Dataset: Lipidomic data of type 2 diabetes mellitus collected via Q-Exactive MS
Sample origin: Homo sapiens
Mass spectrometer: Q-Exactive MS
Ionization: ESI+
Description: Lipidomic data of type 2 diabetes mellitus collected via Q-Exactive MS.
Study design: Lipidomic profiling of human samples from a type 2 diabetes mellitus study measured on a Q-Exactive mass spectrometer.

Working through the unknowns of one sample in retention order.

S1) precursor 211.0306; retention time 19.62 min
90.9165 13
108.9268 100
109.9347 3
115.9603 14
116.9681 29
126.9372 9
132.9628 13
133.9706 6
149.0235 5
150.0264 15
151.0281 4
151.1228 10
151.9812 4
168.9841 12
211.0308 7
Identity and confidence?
Likely inorganic or metal-containing ion.

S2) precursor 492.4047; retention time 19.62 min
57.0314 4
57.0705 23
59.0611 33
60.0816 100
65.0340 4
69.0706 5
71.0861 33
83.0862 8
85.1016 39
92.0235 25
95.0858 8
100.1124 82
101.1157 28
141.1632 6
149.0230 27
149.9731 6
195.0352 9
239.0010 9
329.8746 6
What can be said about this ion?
Tentative composition C30H54NO4+. The call may need more than this one scan.
Fragment ions: 57.0705 C4H9+ | 69.0706 C5H9+ | 71.0861 C5H11+ | 83.0862 C6H11+ | 85.1016 C6H13+ | 95.0858 C7H11+ | 141.1632 C10H21+ | 149.0230 C8H5O3+

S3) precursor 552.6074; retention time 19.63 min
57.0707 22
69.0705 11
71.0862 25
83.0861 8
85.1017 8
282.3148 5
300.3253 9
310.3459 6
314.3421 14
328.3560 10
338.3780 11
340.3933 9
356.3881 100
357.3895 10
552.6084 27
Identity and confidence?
Ion C37H78NO+, likely [M]+ of C37H78NO; structure open.
